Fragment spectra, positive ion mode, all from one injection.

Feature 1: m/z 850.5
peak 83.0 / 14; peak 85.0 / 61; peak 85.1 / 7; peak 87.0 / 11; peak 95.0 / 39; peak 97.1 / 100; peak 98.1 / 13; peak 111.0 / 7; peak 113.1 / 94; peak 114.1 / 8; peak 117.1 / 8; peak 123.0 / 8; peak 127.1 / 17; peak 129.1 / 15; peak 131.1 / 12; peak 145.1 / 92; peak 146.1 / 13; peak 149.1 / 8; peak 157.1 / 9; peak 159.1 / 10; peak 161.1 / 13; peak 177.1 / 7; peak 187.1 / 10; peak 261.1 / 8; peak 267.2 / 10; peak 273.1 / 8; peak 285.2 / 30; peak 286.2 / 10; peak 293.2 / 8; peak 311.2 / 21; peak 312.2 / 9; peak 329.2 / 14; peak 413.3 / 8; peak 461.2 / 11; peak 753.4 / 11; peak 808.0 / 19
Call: Tentatively Marsdenoside B, CC=C(C)C(=O)OC1C2C3(C)CCC(OC4CC(OC)C(OC5OC(C)C(O)C(OC)C5O)C(C)O4)CC3CCC23OC32CCC(C(C)=O)C2(C)C1OC(=O)C(C)=CC or a related isomer (C45H68O14, [M+NH4]+). Likely class: Steroids and steroid derivatives. Confidence 0.54. Eluted at 3.9 min.
Structure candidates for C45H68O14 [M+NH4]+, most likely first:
0.54 Marsdenoside B, CC=C(C)C(=O)OC1C2C3(C)CCC(OC4CC(OC)C(OC5OC(C)C(O)C(OC)C5O)C(C)O4)CC3CCC23OC32CCC(C(C)=O)C2(C)C1OC(=O)C(C)=CC
0.11 CC=C(C)C(=O)OC1C2C(CC=C3CC(OC4CC(OC)C(OC5OC(C)C(O)C(OC)C5O)C(C)O4)CCC32C)C2(O)CCC(C(C)=O)C2(C)C1OC(=O)C(C)=CC
0.35 something else

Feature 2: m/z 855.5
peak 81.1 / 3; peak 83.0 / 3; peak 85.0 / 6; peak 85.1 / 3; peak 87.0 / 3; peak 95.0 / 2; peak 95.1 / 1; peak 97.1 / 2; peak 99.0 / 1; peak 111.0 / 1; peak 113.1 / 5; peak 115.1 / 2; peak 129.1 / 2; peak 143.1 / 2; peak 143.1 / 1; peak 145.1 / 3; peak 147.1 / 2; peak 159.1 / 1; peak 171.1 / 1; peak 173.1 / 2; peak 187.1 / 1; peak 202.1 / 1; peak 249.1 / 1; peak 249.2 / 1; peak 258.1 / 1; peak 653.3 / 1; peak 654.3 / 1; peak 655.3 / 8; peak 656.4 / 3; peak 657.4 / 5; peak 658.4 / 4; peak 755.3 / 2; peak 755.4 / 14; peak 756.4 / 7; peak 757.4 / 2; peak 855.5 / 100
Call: [M+Na]+ of C45H68O14; probably Marsdenoside B, CC=C(C)C(=O)OC1C2C3(C)CCC(OC4CC(OC)C(OC5OC(C)C(O)C(OC)C5O)C(C)O4)CC3CCC23OC32CCC(C(C)=O)C2(C)C1OC(=O)C(C)=CC or a near isomer. Confidence 0.82. Eluted at 3.9 min.
Structure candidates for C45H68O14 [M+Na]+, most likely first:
0.47 Marsdenoside B, CC=C(C)C(=O)OC1C2C3(C)CCC(OC4CC(OC)C(OC5OC(C)C(O)C(OC)C5O)C(C)O4)CC3CCC23OC32CCC(C(C)=O)C2(C)C1OC(=O)C(C)=CC
0.12 CC=C(C)C(=O)OC1C2C(CC=C3CC(OC4CC(OC)C(OC5OC(C)C(O)C(OC)C5O)C(C)O4)CCC32C)C2(O)CCC(C(C)=O)C2(C)C1OC(=O)C(C)=CC
0.11 CC=C(C)C(=O)OC1C2C3(C)CCC(C4CC(OC)C(OC5OC(C)C(O)C(OC)C5O)C(C)O4)CC3=CCC2(O)C2(O)CCC(C(C)=O)C2(C)C1OC(=O)C(C)=CC
0.30 something else

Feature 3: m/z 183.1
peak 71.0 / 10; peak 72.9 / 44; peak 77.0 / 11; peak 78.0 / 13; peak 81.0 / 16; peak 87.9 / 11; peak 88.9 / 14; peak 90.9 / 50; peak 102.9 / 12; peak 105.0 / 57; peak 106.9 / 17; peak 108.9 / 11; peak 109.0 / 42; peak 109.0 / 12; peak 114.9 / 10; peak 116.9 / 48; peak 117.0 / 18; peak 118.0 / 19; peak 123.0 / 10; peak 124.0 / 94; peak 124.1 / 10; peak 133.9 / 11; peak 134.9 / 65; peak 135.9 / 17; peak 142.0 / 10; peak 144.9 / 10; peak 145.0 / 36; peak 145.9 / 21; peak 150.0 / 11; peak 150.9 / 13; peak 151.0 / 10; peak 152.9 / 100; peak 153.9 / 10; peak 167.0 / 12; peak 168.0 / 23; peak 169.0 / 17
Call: Tentative composition C9H11O4+. This ion alone may not settle the call. Eluted at 2.1 min.

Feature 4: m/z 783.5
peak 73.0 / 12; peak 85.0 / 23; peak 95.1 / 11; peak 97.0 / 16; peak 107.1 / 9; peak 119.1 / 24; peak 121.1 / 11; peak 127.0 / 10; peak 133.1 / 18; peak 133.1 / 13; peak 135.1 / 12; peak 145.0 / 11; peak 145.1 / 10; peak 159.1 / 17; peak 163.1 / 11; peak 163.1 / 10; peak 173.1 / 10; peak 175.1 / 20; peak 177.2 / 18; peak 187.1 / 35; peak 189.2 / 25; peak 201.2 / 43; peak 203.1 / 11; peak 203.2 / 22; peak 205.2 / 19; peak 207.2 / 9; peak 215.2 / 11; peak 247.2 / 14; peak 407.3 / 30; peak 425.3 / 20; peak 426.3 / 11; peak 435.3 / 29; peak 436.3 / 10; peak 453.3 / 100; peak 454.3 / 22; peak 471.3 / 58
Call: [M+H]+ of C41H66O14; probably 3-Ara-28-Glc-Bayogenin, CC1(C)CCC2(C(=O)OC3OC(CO)C(O)C(O)C3O)CCC3(C)C(=CCC4C5(C)CC(O)C(OC6OCC(O)C(O)C6O)C(C)(CO)C5CCC43C)C2C1 or a near isomer. Confidence 0.76. Eluted at 3.0 min.

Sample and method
MS platform: Maxis II HD Bruker q-TOF
Preparation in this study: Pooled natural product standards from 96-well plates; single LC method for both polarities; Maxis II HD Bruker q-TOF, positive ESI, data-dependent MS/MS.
Sample: run type: standard
Study: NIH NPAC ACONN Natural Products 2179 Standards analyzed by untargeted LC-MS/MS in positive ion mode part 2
